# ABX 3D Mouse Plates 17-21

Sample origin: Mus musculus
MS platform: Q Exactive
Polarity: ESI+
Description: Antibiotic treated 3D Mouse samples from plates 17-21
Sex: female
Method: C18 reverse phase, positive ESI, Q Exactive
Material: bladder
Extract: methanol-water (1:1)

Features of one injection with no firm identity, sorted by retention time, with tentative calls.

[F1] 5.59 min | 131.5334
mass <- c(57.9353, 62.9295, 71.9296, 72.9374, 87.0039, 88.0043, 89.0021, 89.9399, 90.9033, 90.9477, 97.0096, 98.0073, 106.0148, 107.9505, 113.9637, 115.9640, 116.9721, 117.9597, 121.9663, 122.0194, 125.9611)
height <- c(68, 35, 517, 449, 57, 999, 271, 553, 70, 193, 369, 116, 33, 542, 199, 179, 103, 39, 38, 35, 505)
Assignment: Reads as inorganic or metal-containing ion.

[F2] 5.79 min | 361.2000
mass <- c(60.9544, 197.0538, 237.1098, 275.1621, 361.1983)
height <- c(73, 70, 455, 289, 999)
ann <- c(NA, NA, "C11H18NaO4+", "C15H24NaO3+ (loss of C4H6O2)", "C19H30NaO5+ (precursor)")
Assignment: Best ion formula, uncertain: C19H30NaO5+. A better scan would help confirm this.

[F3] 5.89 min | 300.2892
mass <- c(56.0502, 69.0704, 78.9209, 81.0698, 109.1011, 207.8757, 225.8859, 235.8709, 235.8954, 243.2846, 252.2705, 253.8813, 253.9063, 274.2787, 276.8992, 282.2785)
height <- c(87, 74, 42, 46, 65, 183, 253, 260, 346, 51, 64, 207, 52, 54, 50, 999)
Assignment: Tentatively the lipid SPB 18:1;O2 (C18H37NO2, [M+H]+). Some main peaks are unassigned, so the spectrum may be mixed.

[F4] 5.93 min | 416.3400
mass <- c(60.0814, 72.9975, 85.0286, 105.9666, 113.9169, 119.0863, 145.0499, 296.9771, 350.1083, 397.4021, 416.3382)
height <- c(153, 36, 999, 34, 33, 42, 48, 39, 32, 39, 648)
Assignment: Small ions: 85.0286 C4H5O2+, 60.0814 C3H10N+.

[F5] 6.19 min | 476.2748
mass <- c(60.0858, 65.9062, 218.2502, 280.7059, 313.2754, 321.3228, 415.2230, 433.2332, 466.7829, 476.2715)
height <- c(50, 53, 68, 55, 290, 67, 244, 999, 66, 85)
ann <- c(NA, NA, NA, NA, NA, NA, "C19H37NaO6P+ (loss of C2H7NO)", "C19H39NaO7P+ (loss of C2H5N)", NA, "C21H44NNaO7P+ (precursor)")
Assignment: Tentatively the lipid LPE 16:0 (C21H44NO7P, [M+Na]+).

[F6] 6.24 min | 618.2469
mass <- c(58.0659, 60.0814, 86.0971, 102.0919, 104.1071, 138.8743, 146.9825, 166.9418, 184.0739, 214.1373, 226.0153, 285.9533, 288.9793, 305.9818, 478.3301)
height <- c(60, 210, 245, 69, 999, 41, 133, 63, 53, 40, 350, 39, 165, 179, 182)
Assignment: Small ions: 104.1071 C5H14NO+, 102.0919 C5H12NO+, 86.0971 C5H12N+, 60.0814 C3H10N+.

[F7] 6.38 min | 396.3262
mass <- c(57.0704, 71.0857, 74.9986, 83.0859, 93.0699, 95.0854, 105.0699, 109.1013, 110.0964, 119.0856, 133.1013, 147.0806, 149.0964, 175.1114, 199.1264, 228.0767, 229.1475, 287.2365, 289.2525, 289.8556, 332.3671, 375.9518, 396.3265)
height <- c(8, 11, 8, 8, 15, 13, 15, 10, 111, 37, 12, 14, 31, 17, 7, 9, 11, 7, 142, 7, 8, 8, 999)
ann <- c("C4H9+", "C5H11+", NA, "C6H11+", "C7H9+", "C7H11+", "C8H9+", "C8H13+", "C7H12N+", "C9H11+", "C10H13+", "C10H11O+", "C10H13O+", "C12H15O+", NA, NA, NA, "C20H31O+", "C20H33O+", NA, NA, NA, "C27H42NO+ (precursor)")
Assignment: Best ion formula, uncertain: C27H42NO+.

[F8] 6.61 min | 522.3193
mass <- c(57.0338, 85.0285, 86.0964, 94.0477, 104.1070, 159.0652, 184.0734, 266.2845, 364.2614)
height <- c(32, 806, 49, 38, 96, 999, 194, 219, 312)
ann <- c(NA, "C4H5O2+", "C5H12N+", NA, "C5H14NO+", "C7H11O4+", "C5H15NO4P+", "C18H36N+", "C18H39NO4P+")
Assignment: Tentatively the lipid PE O-20:2;O (C25H48NO8P, [M+H]+).

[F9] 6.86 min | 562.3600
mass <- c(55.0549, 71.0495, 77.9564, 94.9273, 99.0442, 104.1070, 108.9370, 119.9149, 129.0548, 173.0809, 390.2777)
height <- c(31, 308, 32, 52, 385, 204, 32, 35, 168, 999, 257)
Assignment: Small ions: 129.0548 C6H9O3+, 104.1070 C5H14NO+, 99.0442 C5H7O2+, 71.0495 C4H7O+.

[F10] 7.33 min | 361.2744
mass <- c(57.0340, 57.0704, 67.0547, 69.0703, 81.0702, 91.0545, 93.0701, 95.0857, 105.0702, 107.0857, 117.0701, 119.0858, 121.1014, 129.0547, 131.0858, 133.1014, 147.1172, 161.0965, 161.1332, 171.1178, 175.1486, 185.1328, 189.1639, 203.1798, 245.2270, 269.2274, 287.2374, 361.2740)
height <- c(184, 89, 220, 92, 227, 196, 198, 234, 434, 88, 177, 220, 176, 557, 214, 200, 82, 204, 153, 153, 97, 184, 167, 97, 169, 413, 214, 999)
ann <- c("C3H5O+", "C4H9+", "C5H7+", "C5H9+", "C6H9+", "C7H7+", "C7H9+", "C7H11+", "C8H9+", "C8H11+", "C9H9+", "C9H11+", "C9H13+", "C6H9O3+", "C10H11+", "C10H13+", "C11H15+", "C11H13O+", "C12H17+", "C13H15+", "C13H19+", "C14H17+", "C14H21+", "C15H23+", "C18H29+", "C20H29+ (loss of C3H8O3)", "C20H31O+ (loss of C3H6O2)", "C23H37O3+ (precursor)")
Assignment: Likely the lipid MG 20:4 (C23H38O4, [M+H-H2O]+).

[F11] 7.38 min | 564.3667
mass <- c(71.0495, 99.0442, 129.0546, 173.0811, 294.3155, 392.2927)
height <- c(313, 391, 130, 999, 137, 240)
ann <- c("C4H7O+", "C5H7O2+", "C6H9O3+", "C8H13O4+", "C20H40N+", "C20H43NO4P+")
Assignment: Best ion formula, uncertain: C28H55NO8P+.

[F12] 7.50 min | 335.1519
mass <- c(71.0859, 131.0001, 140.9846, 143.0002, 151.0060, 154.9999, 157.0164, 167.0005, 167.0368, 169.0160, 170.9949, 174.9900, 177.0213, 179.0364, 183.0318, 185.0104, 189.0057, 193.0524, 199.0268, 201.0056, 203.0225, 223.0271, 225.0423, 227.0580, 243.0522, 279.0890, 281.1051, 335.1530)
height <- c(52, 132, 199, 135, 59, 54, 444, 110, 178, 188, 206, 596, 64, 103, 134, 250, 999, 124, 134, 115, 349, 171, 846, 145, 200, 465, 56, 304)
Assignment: Likely nickel adduct ion: NiC16H27N3O+.

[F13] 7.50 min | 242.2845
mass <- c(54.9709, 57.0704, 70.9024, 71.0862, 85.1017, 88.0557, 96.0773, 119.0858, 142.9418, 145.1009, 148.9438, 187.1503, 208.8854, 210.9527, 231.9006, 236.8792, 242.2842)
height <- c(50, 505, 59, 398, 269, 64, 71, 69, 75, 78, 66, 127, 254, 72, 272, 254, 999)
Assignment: The ion is C16H36N+.

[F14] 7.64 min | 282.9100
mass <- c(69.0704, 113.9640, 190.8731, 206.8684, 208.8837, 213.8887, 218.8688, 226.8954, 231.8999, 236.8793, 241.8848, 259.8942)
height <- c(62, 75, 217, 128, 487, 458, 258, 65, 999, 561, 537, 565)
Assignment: Reads as inorganic or metal-containing ion.

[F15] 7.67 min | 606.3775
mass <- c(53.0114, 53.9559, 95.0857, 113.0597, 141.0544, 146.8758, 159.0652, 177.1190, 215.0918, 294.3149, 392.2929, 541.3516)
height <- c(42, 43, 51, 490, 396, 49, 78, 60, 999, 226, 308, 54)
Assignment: Ranked ion formulas (unconfirmed): C30H57NO9P+ (score 0.76, explains 82%). Top candidate: [M+H]+ of C30H56NO9P. Under C30H57NO9P+: fragment formulas: 541.3516 C26H54O9P+, 392.2929 C20H43NO4P+, 294.3149 C20H40N+, 215.0918 C10H15O5+, 159.0652 C7H11O4+, 141.0544 C7H9O3+, 113.0597 C6H9O2+, 95.0857 C7H11+.
